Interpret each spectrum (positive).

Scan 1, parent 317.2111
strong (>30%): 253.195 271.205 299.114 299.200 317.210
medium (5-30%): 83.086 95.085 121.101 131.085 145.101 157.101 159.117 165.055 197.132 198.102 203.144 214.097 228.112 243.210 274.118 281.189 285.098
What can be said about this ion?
Ion C20H29O3+, likely [M+H]+ of C20H28O3; structure open. Observed at 179 s.
Peak formulas, by exact mass: 83.086 = C6H11+; 95.085 = C7H11+; 131.085 = C10H11+; 145.101 = C11H13+; 157.101 = C12H13+; 159.117 = C12H15+; 165.055 = C9H9O3+; 197.132 = C15H17+; 203.144 = C14H19O+; 243.210 = C18H27+; 253.195 = C19H25+; 271.205 = C19H27O+; 299.200 = C20H27O2+; 317.210 = C20H29O3+ (precursor)
Ranked candidates for C20H28O3 [M+H]+: CC12CC34CCC5C6(C)CCCC5(COC6=O)C3C(CC1C4)O2 (0.15); C=C1CC23CC1CCC2C1(C)CCCC2(C)C(=O)OC(C21)C3O (0.05); C=C1CC23CCC1CC2C1(C)CCCC2(C)C(=O)OC(C21)C3O (0.04); not listed (0.76)

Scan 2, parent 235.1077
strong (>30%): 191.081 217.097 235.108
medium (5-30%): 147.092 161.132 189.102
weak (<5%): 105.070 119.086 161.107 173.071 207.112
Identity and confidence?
[M+H]+ of C12H14N2O3; best candidate, uncertain: 4-(2-hydroxyethyl)-6,7-dimethyl-1H-quinoxaline-2,3-dione, Cc1cc2[nH]c(=O)c(=O)n(CCO)c2cc1C. Observed at 177 s.
Peak formulas, by exact mass: 147.092 = C9H11N2+; 161.107 = C10H13N2+; 189.102 = C11H13N2O+; 191.081 = C10H11N2O2+; 217.097 = C12H13N2O2+; 235.108 = C12H15N2O3+ (precursor)
Ranked candidates for C12H14N2O3 [M+H]+: 4-(2-hydroxyethyl)-6,7-dimethyl-1H-quinoxaline-2,3-dione, Cc1cc2[nH]c(=O)c(=O)n(CCO)c2cc1C (0.58); not listed (0.42)

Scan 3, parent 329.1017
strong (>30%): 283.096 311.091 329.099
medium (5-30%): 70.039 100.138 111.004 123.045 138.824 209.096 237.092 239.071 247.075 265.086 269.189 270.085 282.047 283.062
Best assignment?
Precursor loses H2O to 311.091, CH2O2 to 283.096, CH2O2 + H2O to 265.086. Ranked ion formulas (unconfirmed): C18H17O6+ (49% of fragment height). The first would be C18H16O6 as [M+H]+. If C18H17O6+: fragments: 311.091 C18H15O5+, 283.096 C17H15O4+, 265.086 C17H13O3+, 247.075 C17H11O2+, 237.092 C16H13O2+, 209.096 C15H13O+. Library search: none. Observed at 178 s.

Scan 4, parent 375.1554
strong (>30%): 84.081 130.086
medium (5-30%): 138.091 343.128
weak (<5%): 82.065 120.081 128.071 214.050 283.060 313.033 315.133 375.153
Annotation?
Precursor loses CH4O to 343.128. Fragments with one fitting formula: 138.091 C8H12NO+, 130.086 C6H12NO2+, 84.081 C5H10N+. Ranked ion formulas (unconfirmed): C19H23N2O6+ (86% of fragment height). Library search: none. Observed at 177 s.

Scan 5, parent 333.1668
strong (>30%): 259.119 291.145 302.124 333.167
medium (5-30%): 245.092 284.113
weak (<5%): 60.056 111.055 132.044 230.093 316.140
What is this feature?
Best ion formula, uncertain: C15H21N6O3+. A better scan would help confirm this. Observed at 174 s.
Peak formulas, by exact mass: 245.092 = C13H13N2O3+; 259.119 = C13H15N4O2+; 284.113 = C14H14N5O2+; 291.145 = C14H19N4O3+; 302.124 = C14H16N5O3+; 316.140 = C15H18N5O3+; 333.167 = C15H21N6O3+ (precursor)

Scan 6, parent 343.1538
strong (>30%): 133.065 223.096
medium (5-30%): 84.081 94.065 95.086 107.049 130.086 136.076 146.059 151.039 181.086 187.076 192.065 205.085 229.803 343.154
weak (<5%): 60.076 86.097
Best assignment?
Fragments with one fitting formula: 136.076 C8H10NO+, 130.086 C6H12NO2+, 107.049 C7H7O+, 95.086 C7H11+, 94.065 C6H8N+, 84.081 C5H10N+. No confident formula. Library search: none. Observed at 172 s.

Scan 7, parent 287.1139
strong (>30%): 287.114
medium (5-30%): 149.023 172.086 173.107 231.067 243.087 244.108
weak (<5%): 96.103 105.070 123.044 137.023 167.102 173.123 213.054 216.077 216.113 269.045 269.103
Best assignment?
[M+H]+ of C14H14N4O3; best candidate, uncertain: 10-(2-hydroxyethyl)-7,8-dimethylbenzo[g]pteridine-2,4-dione, Cc1cc2nc3c(=O)[nH]c(=O)nc-3n(CCO)c2cc1C. Observed at 164 s.
Peak formulas, by exact mass: 105.070 = C8H9+; 123.044 = C7H7O2+; 137.023 = C7H5O3+; 149.023 = C8H5O3+; 172.086 = C10H10N3+; 173.107 = C11H13N2+; 216.077 = C11H10N3O2+; 216.113 = C12H14N3O+; 243.087 = C12H11N4O2+; 244.108 = C13H14N3O2+; 269.103 = C14H13N4O2+; 287.114 = C14H15N4O3+ (precursor)
Ranked candidates for C14H14N4O3 [M+H]+: 10-(2-hydroxyethyl)-7,8-dimethylbenzo[g]pteridine-2,4-dione, Cc1cc2nc3c(=O)[nH]c(=O)nc-3n(CCO)c2cc1C (0.61); not listed (0.39)

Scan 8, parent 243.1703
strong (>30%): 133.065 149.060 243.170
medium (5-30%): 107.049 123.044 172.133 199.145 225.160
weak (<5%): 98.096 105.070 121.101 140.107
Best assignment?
Best ion formula, uncertain: C12H23N2O3+. This ion alone may not settle the call. Observed at 170 s.
Peak formulas, by exact mass: 98.096 = C6H12N+; 105.070 = C8H9+; 107.049 = C7H7O+; 123.044 = C7H7O2+; 133.065 = C9H9O+; 172.133 = C9H18NO2+; 225.160 = C12H21N2O2+; 243.170 = C12H23N2O3+ (precursor)

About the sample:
Source given for the study: environmental samples
Instrument: Q Exactive
Run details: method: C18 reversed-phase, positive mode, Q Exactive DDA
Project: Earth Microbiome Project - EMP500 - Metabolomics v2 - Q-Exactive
